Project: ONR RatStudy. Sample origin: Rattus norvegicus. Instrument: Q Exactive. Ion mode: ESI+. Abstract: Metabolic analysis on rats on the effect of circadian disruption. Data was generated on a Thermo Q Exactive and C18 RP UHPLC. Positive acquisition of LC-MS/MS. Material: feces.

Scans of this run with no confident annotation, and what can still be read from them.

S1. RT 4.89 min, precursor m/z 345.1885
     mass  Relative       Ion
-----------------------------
  67.0546     0.045   C5H7+
  69.0702     0.063   C5H9+
  81.0702     0.090   C6H9+
  93.0698     0.054   C7H9+
  95.0855     0.130  C7H11+
  97.0649     0.043  C6H9O+
 107.0854     0.062  C8H11+
 109.1012     0.275  C8H13+
 121.1013     0.059
 129.0698     0.295  C10H9+
 131.0854     0.048 C10H11+
 133.1014     0.082 C10H13+
 135.1168     0.066 C10H15+
 143.0856     0.146 C11H11+
 145.1012     0.196 C11H13+
 147.1165     0.042 C11H15+ (loss of C10H14O2S)
 149.0418     0.041 C9H9S+ (loss of C12H20O2)
 155.0854     0.051 C12H11+ (loss of C9H18O2S)
 157.1013     0.046 C12H13+ (loss of C9H16O2S)
 169.1012     0.136 C13H13+ (loss of C8H16O2S)
 177.0733     1.000 C11H13S+ (loss of C10H16O2)
 178.0765     0.095
 179.0704     0.066
 181.1010     0.075 C14H13+ (loss of C7H16O2S)
 191.0891     0.075 C12H15S+ (loss of C9H14O2)
 195.1167     0.127 C15H15+ (loss of C6H14O2S)
 203.0882     0.084 C13H15S+ (loss of C8H14O2)
 203.1066     0.045 C13H15O2+ (loss of C8H14S)
 209.1319     0.044 C16H17+ (loss of C5H12O2S)
 217.1048     0.348 C14H17S+ (loss of C7H12O2)
 218.1083     0.054
 251.1792     0.211 C19H23+ (loss of C2H6O2S)
 252.1832     0.065
 299.1821     0.704 C20H27S+ (loss of CH2O2)
 300.1857     0.180
 345.1883     0.973 C21H29O2S+ precursor
What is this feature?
C21H29O2S+; most likely C21H28O2S as [M+H]+. No structure assigned. Estimated probability 0.86.

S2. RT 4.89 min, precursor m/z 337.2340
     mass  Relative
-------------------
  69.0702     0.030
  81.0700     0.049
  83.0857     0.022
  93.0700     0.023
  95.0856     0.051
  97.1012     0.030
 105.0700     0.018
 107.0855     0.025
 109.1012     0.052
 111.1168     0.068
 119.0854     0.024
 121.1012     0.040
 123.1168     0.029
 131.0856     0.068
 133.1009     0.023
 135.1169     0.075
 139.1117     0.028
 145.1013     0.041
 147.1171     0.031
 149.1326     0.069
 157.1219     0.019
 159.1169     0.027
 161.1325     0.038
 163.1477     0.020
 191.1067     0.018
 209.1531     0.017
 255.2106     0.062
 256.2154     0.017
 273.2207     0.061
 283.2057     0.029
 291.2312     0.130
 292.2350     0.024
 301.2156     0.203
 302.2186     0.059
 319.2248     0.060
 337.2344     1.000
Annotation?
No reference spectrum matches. No formula scored well. Precursor loses H2O to 319.2248. Low-mass fragments fit 135.1169 C10H15+, 133.1009 C10H13+, 131.0856 C10H11+, 123.1168 C9H15+, 119.0854 C9H11+, 111.1168 C8H15+, 109.1012 C8H13+, 107.0855 C8H11+, 105.0700 C8H9+, 97.1012 C7H13+, 95.0856 C7H11+, 93.0700 C7H9+, 83.0857 C6H11+, 81.0700 C6H9+, 69.0702 C5H9+.

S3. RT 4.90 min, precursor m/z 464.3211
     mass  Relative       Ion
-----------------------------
  69.0702     0.155   C5H9+
  75.0266     0.939  C3H7S+
  81.0701     0.279   C6H9+
  83.0856     0.151  C6H11+
  92.0529     0.270 C3H10NS+
  93.0699     0.170   C7H9+
  95.0855     0.314  C7H11+
 105.0698     0.131   C8H9+
 107.0855     0.223  C8H11+
 109.1012     0.278  C8H13+
 119.0855     0.126  C9H11+
 121.1012     0.194
 123.1169     0.125  C9H15+
 133.1012     0.138 C10H13+
 135.1169     0.155 C10H15+
 145.1012     0.306 C11H13+
 147.1167     0.205 C11H15+
 149.0962     1.000 C10H13O+
 149.1324     0.203 C11H17+
 150.1000     0.111
 151.0755     0.165 C9H11O2+
 159.1170     0.183 C12H15+
 161.1324     0.155 C12H17+
 175.1118     0.194 C12H15O+
 189.1273     0.376 C13H17O+
 199.1482     0.131 C15H19+
 201.1639     0.115 C15H21+
 213.1640     0.125 C16H21+
 215.1796     0.143 C16H23+
 309.2567     0.338 C23H33+ (loss of C4H13NO3S)
 337.2516     0.141 C24H33O+ (loss of C3H13NO2S)
 355.2633     0.171 C24H35O2+ (loss of C3H11NOS)
 393.2789     0.143
 411.2871     0.425
 429.2950     0.164
 464.3192     0.764 C27H46NO3S+ precursor
Annotation?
C27H46NO3S+; most likely C27H45NO3S as [M+H]+. No structure assigned. Estimated probability 0.76.
Ranked candidates for C27H45NO3S [M+H]+: CSCCNC(=O)CCC(C)C1CCC2C3CCC4CC(O)CCC4(C)C3CC(=O)C12C (in silico), p=0.22 | not listed, p=0.78

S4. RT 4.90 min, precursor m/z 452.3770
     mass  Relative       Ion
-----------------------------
  69.0702     0.144   C5H9+
  81.0701     0.300   C6H9+
  93.0699     0.165   C7H9+
  95.0856     0.353  C7H11+
 107.0856     0.203  C8H11+
 109.1012     0.359  C8H13+
 119.0856     0.203  C9H11+
 121.1012     0.236
 123.1170     0.137  C9H15+
 133.1011     0.175 C10H13+
 135.1169     0.169 C10H15+
 145.1012     0.394 C11H13+
 147.1168     0.194 C11H15+
 149.0963     0.139 C10H13O+
 159.1170     0.343 C12H15+
 161.1325     0.173 C12H17+
 165.0911     0.228 C10H13O2+
 169.1013     0.283 C13H13+
 171.1169     0.123 C13H15+
 173.1327     0.153 C13H17+
 199.1480     0.130 C15H19+
 213.1639     0.151 C16H21+
 225.1643     0.143 C17H21+
 251.1794     0.477
 255.2109     0.139
 281.2260     0.119
 299.2367     0.182
 363.3043     0.220 C27H39+ (loss of H11NO4)
 381.3155     1.000 C27H41O+ (loss of H9NO3)
 382.3185     0.299
 397.3106     0.386
 398.3144     0.193
 399.3260     0.501 C27H43O2+ (loss of 2 H2O + NH3)
 400.3294     0.163
 417.3370     0.322 C27H45O3+ (loss of H2O + NH3)
 418.3393     0.123
Annotation?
C27H50NO4+; most likely C27H46O4 as [M+NH4]+. No structure assigned. Likely class: Steroids and steroid derivatives. Estimated probability 0.93.
Ranked candidates for C27H46O4 [M+NH4]+: 3alpha,7alpha,12alpha-trihydroxy-5beta-cholestan-26-al, CC(C=O)CCCC(C)C1CCC2C3C(O)CC4CC(O)CCC4(C)C3CC(O)C12C, p=0.12 | 5-Cholestene-3beta,7alpha,12alpha,25-tetrol, CC(CCCC(C)(C)O)C1CCC2C3C(O)C=C4CC(O)CCC4(C)C3CC(O)C12C, p=0.04 | CC(CCC(O)C(C)(C)O)C1CCC2C3C(O)CC4CC(=O)CCC4(C)C3CCC12C, p=0.03 | not listed, p=0.81

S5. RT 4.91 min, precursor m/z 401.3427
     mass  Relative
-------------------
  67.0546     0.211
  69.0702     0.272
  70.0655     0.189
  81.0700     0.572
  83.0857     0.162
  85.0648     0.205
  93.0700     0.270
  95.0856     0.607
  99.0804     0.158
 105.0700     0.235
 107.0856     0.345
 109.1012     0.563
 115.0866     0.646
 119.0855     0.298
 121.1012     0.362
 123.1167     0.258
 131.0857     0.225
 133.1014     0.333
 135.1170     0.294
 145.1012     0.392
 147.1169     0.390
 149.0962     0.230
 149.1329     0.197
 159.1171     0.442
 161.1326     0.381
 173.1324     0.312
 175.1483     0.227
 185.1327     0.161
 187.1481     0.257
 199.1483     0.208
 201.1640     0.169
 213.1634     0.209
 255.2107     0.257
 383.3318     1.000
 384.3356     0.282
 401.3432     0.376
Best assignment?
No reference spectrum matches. No formula scored well. Precursor loses H2O to 383.3318. Low-mass fragments fit 173.1324 C13H17+, 161.1326 C12H17+, 159.1171 C12H15+, 149.1329 C11H17+, 147.1169 C11H15+, 145.1012 C11H13+, 135.1170 C10H15+, 133.1014 C10H13+, 131.0857 C10H11+, 123.1167 C9H15+, 119.0855 C9H11+, 115.0866 C5H11N2O+, 109.1012 C8H13+, 107.0856 C8H11+, 105.0700 C8H9+, 95.0856 C7H11+, 93.0700 C7H9+, 83.0857 C6H11+, 81.0700 C6H9+, 70.0655 C4H8N+, 69.0702 C5H9+, 67.0546 C5H7+. Commonly read as 70.0655 (proline immonium), though other structures fit.

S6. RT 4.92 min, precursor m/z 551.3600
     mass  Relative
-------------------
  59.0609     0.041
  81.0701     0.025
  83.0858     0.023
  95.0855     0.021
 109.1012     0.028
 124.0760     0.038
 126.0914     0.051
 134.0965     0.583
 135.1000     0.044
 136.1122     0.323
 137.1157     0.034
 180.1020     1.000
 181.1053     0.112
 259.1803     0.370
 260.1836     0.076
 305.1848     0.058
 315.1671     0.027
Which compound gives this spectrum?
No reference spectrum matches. No formula scored well. Low-mass fragments fit 136.1122 C9H14N+, 134.0965 C9H12N+.

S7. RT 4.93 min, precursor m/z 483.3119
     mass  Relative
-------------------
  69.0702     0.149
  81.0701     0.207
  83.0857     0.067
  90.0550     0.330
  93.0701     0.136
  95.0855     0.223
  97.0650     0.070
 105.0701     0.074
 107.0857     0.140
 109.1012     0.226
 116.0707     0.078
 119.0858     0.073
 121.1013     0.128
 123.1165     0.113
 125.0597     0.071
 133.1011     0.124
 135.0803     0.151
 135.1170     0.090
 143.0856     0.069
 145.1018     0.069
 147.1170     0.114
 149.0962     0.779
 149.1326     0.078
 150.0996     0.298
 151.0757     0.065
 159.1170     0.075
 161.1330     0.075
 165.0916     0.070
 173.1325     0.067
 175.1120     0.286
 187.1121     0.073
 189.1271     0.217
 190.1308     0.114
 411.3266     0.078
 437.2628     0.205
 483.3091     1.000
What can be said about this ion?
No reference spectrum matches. No formula scored well. Low-mass fragments fit 173.1325 C13H17+, 161.1330 C12H17+, 159.1170 C12H15+, 149.1326 C11H17+, 147.1170 C11H15+, 145.1018 C11H13+, 143.0856 C11H11+, 135.1170 C10H15+, 133.1011 C10H13+, 123.1165 C9H15+, 119.0858 C9H11+, 116.0707 C5H10NO2+, 109.1012 C8H13+, 107.0857 C8H11+, 105.0701 C8H9+, 95.0855 C7H11+, 93.0701 C7H9+, 90.0550 C3H8NO2+, 83.0857 C6H11+, 81.0701 C6H9+, 69.0702 C5H9+.

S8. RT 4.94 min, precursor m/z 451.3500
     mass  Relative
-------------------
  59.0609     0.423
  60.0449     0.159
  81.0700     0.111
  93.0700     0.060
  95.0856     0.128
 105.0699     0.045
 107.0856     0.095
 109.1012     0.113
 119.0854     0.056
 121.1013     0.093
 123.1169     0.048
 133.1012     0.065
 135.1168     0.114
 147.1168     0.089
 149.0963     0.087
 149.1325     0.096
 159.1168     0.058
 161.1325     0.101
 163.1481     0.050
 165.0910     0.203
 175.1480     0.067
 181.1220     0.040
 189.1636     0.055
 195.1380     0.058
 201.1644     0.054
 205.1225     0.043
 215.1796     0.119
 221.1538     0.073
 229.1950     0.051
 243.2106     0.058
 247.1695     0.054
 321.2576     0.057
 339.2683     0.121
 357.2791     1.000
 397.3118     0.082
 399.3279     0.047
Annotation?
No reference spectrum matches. Formula candidates: C26H47N2O4+ (96% of fragment height). Low-mass fragments fit 161.1325 C12H17+, 159.1168 C12H15+, 149.1325 C11H17+, 147.1168 C11H15+, 135.1168 C10H15+, 133.1012 C10H13+, 119.0854 C9H11+, 109.1012 C8H13+, 107.0856 C8H11+, 95.0856 C7H11+, 93.0700 C7H9+, 81.0700 C6H9+, 60.0449 C2H6NO+, 59.0609 C2H7N2+.

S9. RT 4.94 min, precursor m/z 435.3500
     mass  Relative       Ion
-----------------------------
  60.0449     0.151
  67.0547     0.084   C5H7+
  69.0702     0.122   C5H9+
  81.0701     0.240   C6H9+
  83.0857     0.095  C6H11+
  93.0699     0.167   C7H9+
  95.0856     0.304  C7H11+
 105.0700     0.117   C8H9+
 107.0856     0.219  C8H11+
 109.1012     0.241  C8H13+
 119.0855     0.130  C9H11+
 121.1012     0.186
 123.1168     0.092  C9H15+
 131.0857     0.082 C10H11+
 133.1012     0.149 C10H13+
 135.1168     0.214 C10H15+
 145.1012     0.128 C11H13+
 147.1174     0.153 C11H15+
 149.0967     0.142 C10H13O+
 149.1326     0.171 C11H17+
 159.1169     0.109 C12H15+
 161.1324     0.172 C12H17+
 165.0912     0.331 C10H13O2+
 166.0945     0.182
 173.1326     0.084 C13H17+
 175.1485     0.159 C13H19+
 201.1639     0.084 C15H21+
 213.1639     0.084 C16H21+
 215.1798     0.144 C16H23+
 221.1544     0.087 C14H21O2+
 229.1952     0.092 C17H25+
 261.1853     0.084 C17H25O2+ (loss of C10H22O2)
 339.2689     0.097 C24H35O+ (loss of C3H12O3)
 357.2792     1.000 C24H37O2+ (loss of C3H10O2)
 358.2827     0.373
 359.2856     0.086
Identity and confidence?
Ion formula probably C27H47O4+. This ion alone may not settle the call. Estimated probability 0.62.

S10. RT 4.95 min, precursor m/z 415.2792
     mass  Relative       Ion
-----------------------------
  81.0701     0.069   C6H9+
  93.0700     0.037   C7H9+
  95.0855     0.067  C7H11+
 105.0698     0.024   C8H9+
 107.0855     0.058  C8H11+
 109.1012     0.054  C8H13+
 119.0855     0.044  C9H11+
 121.1012     0.068
 133.1012     0.043 C10H13+
 135.1168     0.097 C10H15+
 145.1012     0.030 C11H13+
 147.1168     0.083 C11H15+
 149.1325     0.052 C11H17+
 159.1169     0.038 C12H15+
 161.1327     0.069 C12H17+
 175.1482     0.054 C13H19+
 181.1221     0.024 C11H17O2+
 189.1636     0.029 C14H21+
 195.1379     0.040 C12H19O2+
 201.1638     0.036 C15H21+
 213.1640     0.027 C16H21+
 215.1797     0.050 C16H23+
 221.1536     0.032 C14H21O2+ (loss of C10H19NaO2)
 229.1955     0.026 C17H25+ (loss of C7H15NaO4)
 243.2107     0.031 C18H27+ (loss of C6H13NaO4)
 247.1693     0.031 C16H23O2+ (loss of C8H17NaO2)
 261.1845     0.036
 321.2576     0.029
 337.2521     0.044
 339.2686     0.062 C24H35O+ (loss of H5NaO3)
 355.2635     0.118 C24H35O2+ (loss of H5NaO2)
 356.2667     0.048
 357.2790     0.477
 373.2735     0.034
 397.3118     0.025
 415.2813     1.000 C24H40NaO4+ precursor
Best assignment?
The ion is C24H40NaO4+. This scan alone may not settle the call. Estimated probability 0.94.

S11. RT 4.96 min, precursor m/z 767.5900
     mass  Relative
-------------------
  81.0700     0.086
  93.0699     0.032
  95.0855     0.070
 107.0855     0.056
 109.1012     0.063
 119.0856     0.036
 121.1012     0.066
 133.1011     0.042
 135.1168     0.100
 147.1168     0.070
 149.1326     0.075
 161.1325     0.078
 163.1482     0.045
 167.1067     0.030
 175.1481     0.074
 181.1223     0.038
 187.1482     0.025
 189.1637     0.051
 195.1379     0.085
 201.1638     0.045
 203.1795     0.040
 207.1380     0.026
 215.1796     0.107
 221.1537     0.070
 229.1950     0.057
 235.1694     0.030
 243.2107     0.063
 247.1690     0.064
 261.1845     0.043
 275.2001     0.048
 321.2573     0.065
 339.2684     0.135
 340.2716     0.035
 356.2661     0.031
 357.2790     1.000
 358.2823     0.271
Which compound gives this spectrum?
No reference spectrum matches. No formula scored well. Low-mass fragments fit 161.1325 C12H17+, 149.1326 C11H17+, 147.1168 C11H15+, 135.1168 C10H15+, 109.1012 C8H13+, 107.0855 C8H11+, 95.0855 C7H11+, 81.0700 C6H9+.

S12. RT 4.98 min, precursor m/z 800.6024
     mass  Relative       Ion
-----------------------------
 107.0854     0.021
 121.1012     0.022
 147.1167     0.021
 159.1168     0.027
 213.1638     0.047 C16H21+
 285.2206     0.021
 319.2417     0.066 C24H31+
 320.2451     0.022
 337.2522     0.354 C24H33O+
 338.2557     0.120
 339.2657     0.023
 355.2633     1.000 C24H35O2+
 356.2667     0.362
 357.2781     0.188 C24H37O2+
 358.2821     0.039
 373.2739     0.595 C24H37O3+
 374.2772     0.206
 375.2826     0.028
 408.3108     0.649 C24H42NO4+
 409.3140     0.234
 410.2580     0.024
 410.3190     0.031
What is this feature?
Ion formula probably C48H82NO8+. This ion alone may not settle the call. Estimated probability 0.80.

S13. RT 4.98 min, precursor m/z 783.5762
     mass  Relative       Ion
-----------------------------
  81.0701     0.056   C6H9+
  95.0855     0.049  C7H11+
 107.0855     0.039
 109.1012     0.042  C8H13+
 119.0856     0.028
 121.1011     0.047
 133.1010     0.035
 135.1167     0.075 C10H15+
 147.1168     0.057 C11H15+
 149.1325     0.057 C11H17+
 159.1168     0.029
 161.1325     0.071 C12H17+
 163.1481     0.032
 175.1481     0.051 C13H19+
 189.1637     0.044 C14H21+
 195.1378     0.059 C12H19O2+
 201.1637     0.034
 203.1799     0.028
 215.1797     0.085 C16H23+
 221.1536     0.054 C14H21O2+
 229.1949     0.039
 243.2105     0.056 C18H27+
 247.1691     0.059 C16H23O2+
 261.1844     0.038
 275.2002     0.039
 319.2420     0.029
 321.2574     0.054 C24H33+
 337.2523     0.135 C24H33O+
 338.2558     0.066
 339.2682     0.137 C24H35O+
 355.2633     0.358 C24H35O2+
 356.2664     0.158
 357.2789     1.000 C24H37O2+
 358.2823     0.211
 373.2740     0.152 C24H37O3+
 374.2771     0.060
Which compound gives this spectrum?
[M+H]+ of C48H78O8; a weak lead is CC(CCC(=O)O)C1CCC2C3C(O)CC4CC(OC(=O)CCC(C)C5CCC6C7C(O)CC8CC(O)CCC8(C)C7CC(O)C56C)CCC4(C)C3CCC12C or something close to it. Estimated probability 0.51.
Ranked candidates for C48H78O8 [M+H]+: CC(CCC(=O)O)C1CCC2C3C(O)CC4CC(OC(=O)CCC(C)C5CCC6C7C(O)CC8CC(O)CCC8(C)C7CC(O)C56C)CCC4(C)C3CCC12C, p=0.38 | CC(CCC(=O)OC1CCC2(C)C(C1)CC(O)C1C2CC(O)C2(C)C(C(C)CCC(=O)O)CCC12)C1CCC2C3CCC4CC(O)CCC4(C)C3CC(O)C12C, p=0.10 | CC(CCC(=O)OC1CCC2(C)C(C1)CC(O)C1C2CC(O)C2(C)C(C(C)CCC(=O)O)CCC12)C1CCC2C3C(O)CC4CC(O)CCC4(C)C3CCC12C, p=0.07 | not listed, p=0.45

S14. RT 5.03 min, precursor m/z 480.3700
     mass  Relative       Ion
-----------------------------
  69.0703     0.077   C5H9+
  81.0701     0.180   C6H9+
  93.0699     0.080   C7H9+
  95.0856     0.147  C7H11+
  99.0806     0.045 C6H11O+
 104.1071     0.062
 105.0699     0.049   C8H9+
 107.0856     0.108  C8H11+
 109.1012     0.165  C8H13+
 119.0857     0.057  C9H11+
 121.1012     0.092
 123.1168     0.072  C9H15+
 133.1011     0.060 C10H13+
 135.1169     0.071 C10H15+
 137.1323     0.059 C10H17+
 145.1014     0.078 C11H13+
 147.1168     0.083 C11H15+
 149.0963     1.000 C10H13O+
 149.1320     0.061 C11H17+
 155.1068     0.044 C9H15O2+
 159.1170     0.079 C12H15+
 161.1327     0.063 C12H17+
 165.0912     0.139 C10H13O2+
 173.1328     0.048 C13H17+
 189.1275     0.153 C13H17O+
 205.1227     0.043 C13H17O2+
 213.1638     0.064 C16H21+
 215.1795     0.044 C16H23+
 227.1800     0.041 C17H23+
 253.1951     0.091 C19H25+
 255.2103     0.109 C19H27+
 273.2221     0.046 C19H29O+
 409.3099     0.426 C28H41O2+ (loss of H9NO3)
 410.3139     0.152
 427.3201     0.248 C28H43O3+ (loss of 2 H2O + NH3)
 428.3263     0.070
Which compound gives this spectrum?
Ion formula probably C28H50NO5+. This scan alone may not settle the call. Estimated probability 0.69.

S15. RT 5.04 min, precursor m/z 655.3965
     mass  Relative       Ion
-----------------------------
 321.1824     1.000 C20H26NaO2+
 322.1856     0.197
 339.1934     0.700
 339.2506     0.045 C18H36NaO4+
 340.1969     0.128
What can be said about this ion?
Ion formula probably C40H56NaO6+. Estimated probability 0.75.

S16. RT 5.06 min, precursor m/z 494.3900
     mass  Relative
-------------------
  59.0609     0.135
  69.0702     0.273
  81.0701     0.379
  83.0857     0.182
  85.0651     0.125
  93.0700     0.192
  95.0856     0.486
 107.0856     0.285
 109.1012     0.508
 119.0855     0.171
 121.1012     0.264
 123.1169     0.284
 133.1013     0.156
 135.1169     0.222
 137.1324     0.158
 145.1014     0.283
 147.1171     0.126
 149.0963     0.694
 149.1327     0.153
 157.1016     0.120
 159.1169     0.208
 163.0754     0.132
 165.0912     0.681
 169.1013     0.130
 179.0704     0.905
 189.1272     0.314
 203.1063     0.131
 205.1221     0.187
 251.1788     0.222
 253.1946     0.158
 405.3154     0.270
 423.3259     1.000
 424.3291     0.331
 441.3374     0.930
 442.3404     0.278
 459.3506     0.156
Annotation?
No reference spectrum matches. No formula scored well. Low-mass fragments fit 169.1013 C13H13+, 159.1169 C12H15+, 157.1016 C12H13+, 149.1327 C11H17+, 147.1171 C11H15+, 145.1014 C11H13+, 137.1324 C10H17+, 135.1169 C10H15+, 133.1013 C10H13+, 123.1169 C9H15+, 119.0855 C9H11+, 109.1012 C8H13+, 107.0856 C8H11+, 95.0856 C7H11+, 93.0700 C7H9+, 83.0857 C6H11+, 81.0701 C6H9+, 69.0702 C5H9+, 59.0609 C2H7N2+.
